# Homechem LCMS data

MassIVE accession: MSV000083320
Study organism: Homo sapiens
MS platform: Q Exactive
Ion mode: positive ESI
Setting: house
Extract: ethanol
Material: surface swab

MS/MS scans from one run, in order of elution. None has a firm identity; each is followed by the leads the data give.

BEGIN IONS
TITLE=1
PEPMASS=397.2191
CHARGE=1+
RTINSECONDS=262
125.096 100
397.221 81 C19H34NaO7+ precursor
189.112 72 C9H17O4+
97.101 72 C7H13+
81.070 42 C6H9+
107.085 36 C8H11+
227.127 32 C12H19O4+ (C7H15NaO3 lost)
123.081 29
95.086 27 C7H11+
83.086 26 C6H11+
79.054 24 C6H7+
153.091 24 C9H13O2+
109.101 23 C8H13+
93.070 22 C7H9+
245.137 21 C12H21O5+ (C7H13NaO2 lost)
135.080 21
111.080 18 C7H11O+
171.101 17 C9H15O3+
121.101 15
109.065 14 C7H9O+
169.086 14 C9H13O3+
127.112 14 C8H15O+
99.044 13 C5H7O2+
97.065 12 C6H9O+
83.049 12 C5H7O+
141.091 11 C8H13O2+
147.117 11 C11H15+
119.086 11 C9H11+
95.049 11 C6H7O+
105.070 10 C8H9+
379.209 10 C19H32NaO6+ (H2O lost)
133.101 10
149.096 10 C10H13O+
145.102 10
167.107 10 C10H15O2+
209.117 9 C12H17O3+ (C7H17NaO4 lost)
END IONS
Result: Ion formula probably C19H34NaO7+. Another ion of the same compound would help confirm this.

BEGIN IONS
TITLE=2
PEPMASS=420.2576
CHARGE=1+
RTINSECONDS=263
227.128 100 C12H19O4+ (C8H19NO4 lost)
385.222 98 C20H33O7+ (H2O + NH3 lost)
95.085 76 C7H11+
125.096 52
189.112 42 C9H17O4+
213.112 36 C11H17O4+
245.138 36 C12H21O5+ (C8H17NO3 lost)
215.128 30 C11H19O4+
97.101 25 C7H13+
229.144 25 C12H21O4+ (C8H17NO4 lost)
109.101 23 C8H13+
175.097 21 C8H15O4+
83.086 19 C6H11+
231.122 17 C11H19O5+ (C9H19NO3 lost)
111.080 16 C7H11O+
159.102 16 C8H15O3+
107.086 12 C8H11+
81.070 11 C6H9+
173.117 10 C9H17O3+
93.070 10 C7H9+
402.271 10
123.080 9
171.102 8 C9H15O3+
135.080 7
141.091 7 C8H13O2+
99.044 7 C5H7O2+
153.091 6 C9H13O2+
157.086 6 C8H13O3+
133.101 5
121.101 5
175.111 5
155.107 5 C9H15O2+
137.096 5 C9H13O+
97.065 5 C6H9O+
209.078 5
385.272 5
END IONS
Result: Ion formula probably C20H38NO8+.

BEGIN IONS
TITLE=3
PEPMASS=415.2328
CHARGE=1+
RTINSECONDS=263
97.101 100 C7H13+
125.096 96
189.112 64 C9H17O4+
107.086 40 C8H11+
83.086 39 C6H11+
227.127 31 C12H19O4+ (C9H16O4 lost)
81.070 28 C6H9+
151.039 25 C8H7O3+
95.085 24 C7H11+
109.065 23 C7H9O+
111.080 22 C7H11O+
93.070 22 C7H9+
119.085 22 C9H11+
109.101 21 C8H13+
123.081 21
99.044 20 C5H7O2+
263.127 20
105.070 20 C8H9+
135.080 18
147.117 17 C11H15+
123.044 17 C7H7O2+
95.049 16 C6H7O+
133.101 16
83.049 15 C5H7O+
145.101 15
121.101 14
79.054 14 C6H7+
149.096 14 C10H13O+
147.080 14 C10H11O+
189.128 13 C13H17O+
167.107 13 C10H15O2+
157.102 12 C12H13+
101.059 12 C5H9O2+
153.092 12 C9H13O2+
85.065 12 C5H9O+
97.065 12 C6H9O+
END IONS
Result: C21H35O8+; most likely C21H34O8 as [M+H]+. No structure assigned.

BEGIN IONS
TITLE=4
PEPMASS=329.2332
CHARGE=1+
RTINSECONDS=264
81.070 100 C6H9+
93.070 88 C7H9+
159.117 82 C12H15+ (C6H18O5 lost)
119.085 79 C9H11+
145.101 72
147.117 72 C11H15+ (C7H18O5 lost)
123.080 70
95.049 69 C6H7O+
95.086 67 C7H11+
133.101 67
163.112 60 C11H15O+ (C7H18O4 lost)
107.085 60 C8H11+
225.127 57
125.096 56
293.213 55
121.101 54
139.112 53 C9H15O+ (C9H18O4 lost)
121.064 52 C8H9O+
131.086 52 C10H11+ (C8H22O5 lost)
173.096 52 C12H13O+ (C6H20O4 lost)
105.070 51 C8H9+
127.112 49 C8H15O+
149.096 48 C10H13O+ (C8H20O4 lost)
159.080 46 C11H11O+ (C7H22O4 lost)
97.065 45 C6H9O+
99.081 45 C6H11O+
135.080 45
161.097 45 C11H13O+ (C7H20O4 lost)
311.165 43
173.132 39 C13H17+ (C5H16O5 lost)
311.200 37
157.101 36 C12H13+ (C6H20O5 lost)
85.065 35 C5H9O+
109.065 34 C7H9O+
155.107 34 C9H15O2+ (C9H18O3 lost)
151.112 33 C10H15O+ (C8H18O4 lost)
END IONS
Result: C18H33O5+; most likely C18H32O5 as [M+H]+. No structure assigned.

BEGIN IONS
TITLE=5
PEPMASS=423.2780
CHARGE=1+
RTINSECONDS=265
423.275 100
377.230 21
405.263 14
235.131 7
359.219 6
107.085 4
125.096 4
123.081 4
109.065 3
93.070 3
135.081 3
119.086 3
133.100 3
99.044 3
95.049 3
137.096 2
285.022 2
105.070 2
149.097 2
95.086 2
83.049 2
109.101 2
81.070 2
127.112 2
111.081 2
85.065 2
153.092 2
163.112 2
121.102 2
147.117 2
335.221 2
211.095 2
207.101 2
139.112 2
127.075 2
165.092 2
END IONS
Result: By mass alone: 165.092 C10H13O2+, 153.092 C9H13O2+, 149.097 C10H13O+, 147.117 C11H15+, 139.112 C9H15O+, 137.096 C9H13O+, 127.112 C8H15O+, 127.075 C7H11O2+, 119.086 C9H11+, 111.081 C7H11O+, 109.101 C8H13+, 109.065 C7H9O+, 107.085 C8H11+, 105.070 C8H9+, 95.086 C7H11+, 95.049 C6H7O+, 93.070 C7H9+, 85.065 C5H9O+, 83.049 C5H7O+, 81.070 C6H9+.

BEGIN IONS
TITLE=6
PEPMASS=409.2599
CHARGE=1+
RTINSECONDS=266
409.256 100 C23H37O6+ precursor
125.096 22
99.044 19 C5H7O2+
123.080 18
101.060 15 C5H9O2+
127.112 14 C8H15O+
83.049 14 C5H7O+
95.085 14 C7H11+
109.065 14 C7H9O+
153.091 13 C9H13O2+
137.096 12 C9H13O+
149.096 12 C10H13O+
81.070 12 C6H9+
93.070 11 C7H9+
391.249 11 C23H35O5+ (H2O lost)
107.085 11 C8H11+
135.080 11
119.085 10 C9H11+
155.106 9 C9H15O2+
133.101 9
97.065 9 C6H9O+
151.112 8 C10H15O+
109.101 8 C8H13+
105.070 8 C8H9+
111.081 7 C7H11O+
165.091 7 C10H13O2+
95.049 7 C6H7O+
161.096 7 C11H13O+
189.127 6 C13H17O+
121.101 6
147.117 6 C11H15+
167.107 6 C10H15O2+
179.106 6 C11H15O2+
163.112 6 C11H15O+
85.065 6 C5H9O+
99.080 6 C6H11O+
END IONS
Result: Ion formula probably C23H37O6+. May be an in-source fragment.

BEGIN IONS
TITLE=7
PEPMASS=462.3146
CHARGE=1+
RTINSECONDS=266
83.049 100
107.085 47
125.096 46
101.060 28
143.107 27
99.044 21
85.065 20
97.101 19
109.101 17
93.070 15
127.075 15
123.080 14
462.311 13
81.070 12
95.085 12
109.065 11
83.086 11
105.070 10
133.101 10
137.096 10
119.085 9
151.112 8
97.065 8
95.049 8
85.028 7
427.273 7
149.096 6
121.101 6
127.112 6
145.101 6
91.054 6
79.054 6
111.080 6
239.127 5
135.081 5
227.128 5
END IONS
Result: By mass alone: 151.112 C10H15O+, 143.107 C8H15O2+, 137.096 C9H13O+, 127.112 C8H15O+, 119.085 C9H11+, 111.080 C7H11O+, 109.101 C8H13+, 109.065 C7H9O+, 107.085 C8H11+, 105.070 C8H9+, 101.060 C5H9O2+, 99.044 C5H7O2+, 97.101 C7H13+, 97.065 C6H9O+, 95.085 C7H11+, 95.049 C6H7O+, 93.070 C7H9+, 91.054 C7H7+, 85.065 C5H9O+, 85.028 C4H5O2+, 83.086 C6H11+, 83.049 C5H7O+, 81.070 C6H9+, 79.054 C6H7+.

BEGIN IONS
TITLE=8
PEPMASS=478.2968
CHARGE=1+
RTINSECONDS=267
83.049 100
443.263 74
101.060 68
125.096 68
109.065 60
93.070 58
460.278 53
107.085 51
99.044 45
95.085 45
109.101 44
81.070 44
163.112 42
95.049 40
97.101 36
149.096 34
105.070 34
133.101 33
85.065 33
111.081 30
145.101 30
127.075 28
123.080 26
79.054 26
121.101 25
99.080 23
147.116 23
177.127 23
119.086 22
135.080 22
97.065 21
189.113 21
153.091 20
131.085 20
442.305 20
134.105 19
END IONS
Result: By mass alone: 163.112 C11H15O+, 147.116 C11H15+, 131.085 C10H11+, 127.075 C7H11O2+, 119.086 C9H11+, 111.081 C7H11O+, 109.101 C8H13+, 109.065 C7H9O+, 107.085 C8H11+, 105.070 C8H9+, 101.060 C5H9O2+, 99.080 C6H11O+, 99.044 C5H7O2+, 97.101 C7H13+, 97.065 C6H9O+, 95.085 C7H11+, 95.049 C6H7O+, 93.070 C7H9+, 85.065 C5H9O+, 83.049 C5H7O+, 81.070 C6H9+, 79.054 C6H7+.

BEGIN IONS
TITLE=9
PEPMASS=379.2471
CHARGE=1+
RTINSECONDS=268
379.246 100 C22H35O5+ precursor
251.125 14
209.117 12 C12H17O3+ (C10H18O2 lost)
107.085 7 C8H11+
125.096 6
121.101 6
93.070 6 C7H9+
95.086 5 C7H11+
163.111 5 C11H15O+
335.219 5
361.236 5 C22H33O4+ (H2O lost)
123.080 5
99.044 5 C5H7O2+
149.096 4 C10H13O+
133.101 4
127.111 4 C8H15O+
125.060 4 C7H9O2+
119.085 4 C9H11+
191.105 4
109.065 4 C7H9O+
147.117 3 C11H15+
83.049 3 C5H7O+
81.070 3 C6H9+
145.101 3
111.080 3 C7H11O+
109.101 3 C8H13+
333.167 3
105.070 3 C8H9+
153.091 3 C9H13O2+
181.122 3 C11H17O2+ (C11H18O3 lost)
97.065 3 C6H9O+
183.138 3 C11H19O2+ (C11H16O3 lost)
167.106 3 C10H15O2+
135.117 3 C10H15+
159.117 3 C12H15+
95.049 3 C6H7O+
END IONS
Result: C22H35O5+; most likely C22H34O5 as [M+H]+. No structure assigned.

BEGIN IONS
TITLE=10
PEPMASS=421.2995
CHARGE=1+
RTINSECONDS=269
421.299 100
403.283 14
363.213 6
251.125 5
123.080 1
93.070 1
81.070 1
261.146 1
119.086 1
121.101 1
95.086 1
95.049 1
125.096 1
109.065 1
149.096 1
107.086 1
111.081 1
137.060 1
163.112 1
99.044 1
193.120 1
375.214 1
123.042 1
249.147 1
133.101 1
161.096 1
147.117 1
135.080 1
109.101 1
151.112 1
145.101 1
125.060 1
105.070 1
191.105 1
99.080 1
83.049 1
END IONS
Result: By mass alone: 163.112 C11H15O+, 151.112 C10H15O+, 149.096 C10H13O+, 147.117 C11H15+, 119.086 C9H11+, 111.081 C7H11O+, 109.101 C8H13+, 109.065 C7H9O+, 107.086 C8H11+, 99.044 C5H7O2+, 95.086 C7H11+, 95.049 C6H7O+, 93.070 C7H9+, 81.070 C6H9+.

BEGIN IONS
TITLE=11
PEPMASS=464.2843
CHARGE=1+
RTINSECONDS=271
245.138 100 C12H21O5+
125.096 83
241.143 80 C13H21O4+
189.112 75 C9H17O4+
203.127 66 C10H19O4+
429.248 60 C22H37O8+ (H2O + NH3 lost)
121.101 59
227.128 59 C12H19O4+
139.112 58 C9H15O+
259.154 55 C13H23O5+
97.101 38 C7H13+
107.085 35 C8H11+
411.235 30
81.070 26 C6H9+
93.070 24 C7H9+
97.065 21 C6H9O+
109.101 18 C8H13+
95.085 17 C7H11+
133.101 16
83.086 15 C6H11+
135.080 13
99.044 13 C5H7O2+
149.096 13 C10H13O+
147.117 13 C11H15+
153.091 13 C9H13O2+
418.266 12
105.070 12 C8H9+
111.081 12 C7H11O+
131.085 12 C10H11+
171.102 11 C9H15O3+
159.116 11 C12H15+
83.049 11 C5H7O+
420.280 11
85.065 10 C5H9O+
119.086 10 C9H11+
134.104 10
END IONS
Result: Ion formula probably C22H42NO9+.

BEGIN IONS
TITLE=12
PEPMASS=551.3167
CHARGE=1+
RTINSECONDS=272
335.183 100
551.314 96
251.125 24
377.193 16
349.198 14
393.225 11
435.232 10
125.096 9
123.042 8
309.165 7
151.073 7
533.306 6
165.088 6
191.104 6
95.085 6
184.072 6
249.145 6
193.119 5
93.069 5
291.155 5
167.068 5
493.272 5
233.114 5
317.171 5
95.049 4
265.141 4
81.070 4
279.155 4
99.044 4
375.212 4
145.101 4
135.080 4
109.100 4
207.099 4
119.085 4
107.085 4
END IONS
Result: By mass alone: 95.085 C7H11+, 93.069 C7H9+.

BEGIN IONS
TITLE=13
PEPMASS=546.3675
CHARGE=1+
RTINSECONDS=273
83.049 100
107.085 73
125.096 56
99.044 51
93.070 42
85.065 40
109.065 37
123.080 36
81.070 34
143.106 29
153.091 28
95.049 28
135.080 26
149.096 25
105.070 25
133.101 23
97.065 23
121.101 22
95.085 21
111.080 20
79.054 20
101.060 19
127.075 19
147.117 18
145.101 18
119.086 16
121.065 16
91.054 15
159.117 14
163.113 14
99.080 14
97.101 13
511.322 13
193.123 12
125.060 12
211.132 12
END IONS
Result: By mass alone: 159.117 C12H15+, 149.096 C10H13O+, 147.117 C11H15+, 125.060 C7H9O2+, 121.065 C8H9O+, 119.086 C9H11+, 109.065 C7H9O+, 107.085 C8H11+, 105.070 C8H9+, 101.060 C5H9O2+, 99.080 C6H11O+, 99.044 C5H7O2+, 97.101 C7H13+, 97.065 C6H9O+, 95.085 C7H11+, 95.049 C6H7O+, 93.070 C7H9+, 91.054 C7H7+, 85.065 C5H9O+, 83.049 C5H7O+, 81.070 C6H9+, 79.054 C6H7+.

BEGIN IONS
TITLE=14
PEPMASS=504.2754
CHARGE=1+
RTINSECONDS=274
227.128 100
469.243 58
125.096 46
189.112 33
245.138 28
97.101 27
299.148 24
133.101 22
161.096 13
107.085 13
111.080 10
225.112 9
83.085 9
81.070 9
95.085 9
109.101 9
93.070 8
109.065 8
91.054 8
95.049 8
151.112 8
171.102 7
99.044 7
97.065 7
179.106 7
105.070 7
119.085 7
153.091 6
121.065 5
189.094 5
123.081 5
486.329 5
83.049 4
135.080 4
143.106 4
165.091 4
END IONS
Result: By mass alone: 171.102 C9H15O3+, 151.112 C10H15O+, 119.085 C9H11+, 111.080 C7H11O+, 109.101 C8H13+, 109.065 C7H9O+, 107.085 C8H11+, 105.070 C8H9+, 99.044 C5H7O2+, 97.101 C7H13+, 97.065 C6H9O+, 95.085 C7H11+, 95.049 C6H7O+, 93.070 C7H9+, 91.054 C7H7+, 83.085 C6H11+, 81.070 C6H9+.

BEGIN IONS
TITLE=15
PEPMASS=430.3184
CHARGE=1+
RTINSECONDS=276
295.227 100 C18H31O3+ (C5H13NO3 lost)
377.269 88 C23H37O4+ (2 H2O + NH3 lost)
395.279 64 C23H39O5+ (H2O + NH3 lost)
209.153 54 C13H21O2+
125.096 51
127.112 51 C8H15O+
155.107 48 C9H15O2+
277.216 45
359.258 32 C23H35O3+ (H9NO3 lost)
107.085 31 C8H11+
165.127 28 C11H17O+
189.127 28 C13H17O+
191.143 28 C13H19O+
173.132 25 C13H17+
85.065 24 C5H9O+
193.159 22 C13H21O+
221.153 21 C14H21O2+
93.070 20 C7H9+
109.101 19 C8H13+
151.112 19 C10H15O+
133.101 19
149.096 18 C10H13O+
95.085 18 C7H11+
207.138 17 C13H19O2+
123.080 16
121.101 16
147.117 16 C11H15+
259.206 15
341.247 15 C23H33O2+ (H11NO4 lost)
99.080 15 C6H11O+
183.138 14 C11H19O2+
163.112 13 C11H15O+
99.044 13 C5H7O2+
119.085 12 C9H11+
105.070 12 C8H9+
109.065 12 C7H9O+
END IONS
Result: Ion formula probably C23H44NO6+. This scan alone may not settle the call.

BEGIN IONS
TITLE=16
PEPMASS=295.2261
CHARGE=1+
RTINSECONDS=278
211.075 100
209.117 29 C12H17O3+ (C6H14 lost)
277.216 25 C18H29O2+ (H2O lost)
95.085 22 C7H11+
107.085 22 C8H11+ (C10H20O3 lost)
93.070 18 C7H9+
81.070 17 C6H9+
121.101 16
127.112 15 C8H15O+ (C10H16O2 lost)
295.226 14 C18H31O3+ precursor
133.101 14
125.060 12 C7H9O2+ (C11H22O lost)
125.096 12
109.101 11 C8H13+ (C10H18O3 lost)
123.080 11
119.085 11 C9H11+ (C9H20O3 lost)
151.112 10 C10H15O+ (C8H16O2 lost)
135.117 10 C10H15+ (C8H16O3 lost)
105.070 10 C8H9+ (C10H22O3 lost)
163.112 10 C11H15O+ (C7H16O2 lost)
145.101 9
97.065 9 C6H9O+ (C12H22O2 lost)
79.054 9 C6H7+
149.133 9 C11H17+ (C7H14O3 lost)
137.096 8 C9H13O+ (C9H18O2 lost)
99.080 8 C6H11O+ (C12H20O2 lost)
191.106 8
111.080 8 C7H11O+ (C11H20O2 lost)
109.065 8 C7H9O+ (C11H22O2 lost)
147.116 8 C11H15+ (C7H16O3 lost)
155.107 7 C9H15O2+ (C9H16O lost)
85.065 7 C5H9O+
173.133 7
91.054 7 C7H7+
95.049 7 C6H7O+
277.179 6
END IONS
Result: C18H31O3+; most likely C18H30O3 as [M+H]+. No structure assigned.
